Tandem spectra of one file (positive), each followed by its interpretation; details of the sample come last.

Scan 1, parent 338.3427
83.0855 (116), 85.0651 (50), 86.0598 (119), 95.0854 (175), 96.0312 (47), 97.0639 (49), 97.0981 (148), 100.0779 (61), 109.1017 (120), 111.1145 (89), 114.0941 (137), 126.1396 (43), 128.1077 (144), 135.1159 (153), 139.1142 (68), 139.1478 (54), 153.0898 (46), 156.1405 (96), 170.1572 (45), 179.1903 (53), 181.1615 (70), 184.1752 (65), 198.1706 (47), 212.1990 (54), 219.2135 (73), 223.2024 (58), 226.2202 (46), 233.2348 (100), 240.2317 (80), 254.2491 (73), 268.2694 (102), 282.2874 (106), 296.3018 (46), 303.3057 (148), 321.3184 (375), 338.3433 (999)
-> Precursor loses H2O + NH3 to 303.3057. Assigned ions: 135.1159 C10H15+, 95.0854 C7H11+. The ion is C22H44NO+. Eluted at 7.8 min.

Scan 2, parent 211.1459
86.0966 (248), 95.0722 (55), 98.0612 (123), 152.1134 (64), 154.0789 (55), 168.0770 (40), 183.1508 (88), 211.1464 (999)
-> Precursor loses CO to 183.1508. Small ions: 98.0612 C5H8NO+, 86.0966 C5H12N+. Commonly read as 86.0966 (leucine or isoleucine immonium), though other structures fit. No confident formula. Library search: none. Eluted at 8.0 min.

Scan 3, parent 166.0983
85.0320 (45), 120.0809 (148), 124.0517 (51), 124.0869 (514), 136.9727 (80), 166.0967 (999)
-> Precursor loses C2H2O to 124.0869. C8H12N3O+; most likely C8H11N3O as [M+H]+. No structure assigned. This scan alone may not settle the call. Estimated probability 0.79. Eluted at 8.2 min.

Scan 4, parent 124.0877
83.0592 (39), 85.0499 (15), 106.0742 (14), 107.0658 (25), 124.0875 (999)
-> The ion is C6H10N3+. This scan alone may not settle the call. Eluted at 8.3 min.

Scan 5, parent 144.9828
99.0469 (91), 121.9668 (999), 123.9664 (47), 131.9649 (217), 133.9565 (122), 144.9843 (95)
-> Tentative composition C5H2N2NaS+. This scan alone may not settle the call. Much of the strong signal is not assigned to this ion. Eluted at 8.3 min.

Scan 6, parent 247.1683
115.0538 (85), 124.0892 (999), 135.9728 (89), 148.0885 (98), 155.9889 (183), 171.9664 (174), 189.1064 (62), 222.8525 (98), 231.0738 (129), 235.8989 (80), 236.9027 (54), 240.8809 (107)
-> The ion is C12H19N6+. This scan alone may not settle the call. Much of the strong signal is not assigned to this ion. Eluted at 8.4 min.

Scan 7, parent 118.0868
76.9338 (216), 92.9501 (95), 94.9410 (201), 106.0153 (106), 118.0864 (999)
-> The ion is C5H12NO2+. This scan alone may not settle the call. Eluted at 8.7 min.

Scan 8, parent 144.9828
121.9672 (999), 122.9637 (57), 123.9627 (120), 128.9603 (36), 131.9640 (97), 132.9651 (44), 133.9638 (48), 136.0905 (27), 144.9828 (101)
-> Reads as inorganic or metal-containing ion. This scan alone may not settle the call. Estimated probability 0.73. Eluted at 8.9 min.

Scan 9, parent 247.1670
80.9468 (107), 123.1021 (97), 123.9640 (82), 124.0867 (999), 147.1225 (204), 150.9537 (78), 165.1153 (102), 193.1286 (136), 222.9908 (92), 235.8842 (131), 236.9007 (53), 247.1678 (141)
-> The ion is C12H19N6+. This scan alone may not settle the call. Estimated probability 0.97. Eluted at 9.0 min.

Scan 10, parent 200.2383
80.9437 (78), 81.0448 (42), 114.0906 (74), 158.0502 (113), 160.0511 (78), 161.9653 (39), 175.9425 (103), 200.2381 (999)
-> Tentative composition C13H30N+. This scan alone may not settle the call. Eluted at 9.1 min.

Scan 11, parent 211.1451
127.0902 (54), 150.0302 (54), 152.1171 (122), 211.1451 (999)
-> Tentative composition C11H19N2O2+. This scan alone may not settle the call. Eluted at 9.1 min.

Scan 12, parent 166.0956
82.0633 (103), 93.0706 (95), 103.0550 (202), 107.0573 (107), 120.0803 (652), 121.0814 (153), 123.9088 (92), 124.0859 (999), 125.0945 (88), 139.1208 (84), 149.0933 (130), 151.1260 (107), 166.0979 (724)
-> Main product ions: 124.0859 C6H10N3+, 93.0706 C7H9+, 82.0633 C5H8N+. C8H12N3O+; most likely C8H11N3O as [M+H]+. No structure assigned. Estimated probability 0.81. Eluted at 9.2 min.
Chance of each structure for C8H11N3O [M+H]+: CC(=O)Nc1cc(C)cc(N)n1 (in silico) (4%); CC(=O)Nc1nc(N)ccc1C (in silico) (3%); CC(=O)Nc1ccc(C)c(N)n1 (in silico) (3%); not listed (90%)

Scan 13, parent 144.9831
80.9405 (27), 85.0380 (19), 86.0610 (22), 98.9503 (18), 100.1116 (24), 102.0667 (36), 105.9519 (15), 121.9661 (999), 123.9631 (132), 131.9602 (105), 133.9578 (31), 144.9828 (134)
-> Reads as inorganic or metal-containing ion. Estimated probability 0.80. Eluted at 9.4 min.

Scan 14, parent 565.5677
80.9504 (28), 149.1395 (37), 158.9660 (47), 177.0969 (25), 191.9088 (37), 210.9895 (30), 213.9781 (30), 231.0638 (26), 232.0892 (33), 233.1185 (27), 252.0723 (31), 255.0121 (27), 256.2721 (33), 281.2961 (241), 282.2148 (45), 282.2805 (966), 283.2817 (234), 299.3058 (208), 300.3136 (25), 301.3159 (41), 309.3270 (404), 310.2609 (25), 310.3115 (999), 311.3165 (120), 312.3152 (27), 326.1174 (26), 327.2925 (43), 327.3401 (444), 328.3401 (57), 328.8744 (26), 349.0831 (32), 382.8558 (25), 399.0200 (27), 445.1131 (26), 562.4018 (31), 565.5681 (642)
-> Fragments: 310.3115 C20H40NO+, 282.2805 C18H36NO+. Likely N-[2-(hexadecanoylamino)ethyl]octadecanamide, CCCCCCCCCCCCCCCCCC(=O)NCCNC(=O)CCCCCCCCCCCCCCC or a close isomer (C36H72N2O2, [M+H]+). Estimated probability 0.72. Eluted at 9.6 min.
Chance of each structure for C36H72N2O2 [M+H]+: N-[2-(hexadecanoylamino)ethyl]octadecanamide, CCCCCCCCCCCCCCCCCC(=O)NCCNC(=O)CCCCCCCCCCCCCCC (72%); not listed (28%)

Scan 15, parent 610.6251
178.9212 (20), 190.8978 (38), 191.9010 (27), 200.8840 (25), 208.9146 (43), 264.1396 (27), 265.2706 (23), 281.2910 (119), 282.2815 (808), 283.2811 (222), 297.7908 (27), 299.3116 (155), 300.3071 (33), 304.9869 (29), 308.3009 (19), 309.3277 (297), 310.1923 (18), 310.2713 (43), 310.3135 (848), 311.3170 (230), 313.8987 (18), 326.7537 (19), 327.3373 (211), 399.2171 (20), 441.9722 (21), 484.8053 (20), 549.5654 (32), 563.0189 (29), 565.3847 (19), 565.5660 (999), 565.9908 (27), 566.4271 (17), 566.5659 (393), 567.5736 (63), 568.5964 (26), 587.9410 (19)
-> Precursor loses C2H7N to 565.5660. Tentative composition C38H80N3O2+. This ion alone may not settle the call. Eluted at 9.6 min.

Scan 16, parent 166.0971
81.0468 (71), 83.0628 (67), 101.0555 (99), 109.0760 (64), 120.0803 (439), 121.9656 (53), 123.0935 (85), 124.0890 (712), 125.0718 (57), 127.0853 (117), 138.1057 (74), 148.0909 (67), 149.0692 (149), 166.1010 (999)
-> Precursor loses NH3 to 149.0692. Tentative formulas, best first: C8H12N3O+, score 0.93. Top candidate: [M+H]+ of C8H11N3O. Under C8H12N3O+: assigned ions: 149.0692 C8H9N2O+, 127.0853 C6H11N2O+, 109.0760 C6H9N2+. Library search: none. Eluted at 9.8 min.

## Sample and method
Study organism: Escherichia coli
Acquired on: maXis 4G
Study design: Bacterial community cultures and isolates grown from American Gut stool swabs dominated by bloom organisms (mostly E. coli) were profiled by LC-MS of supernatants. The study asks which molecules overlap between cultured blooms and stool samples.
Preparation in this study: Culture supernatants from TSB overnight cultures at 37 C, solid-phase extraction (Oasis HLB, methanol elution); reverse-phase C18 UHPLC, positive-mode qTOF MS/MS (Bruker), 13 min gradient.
Material: culture supernatant
Medium: tryptic soy broth
Extract: solid-phase extraction, methanol eluate
Project: AMG Bloom Attack
Keywords: bacteria, cultures, bloom
Accession: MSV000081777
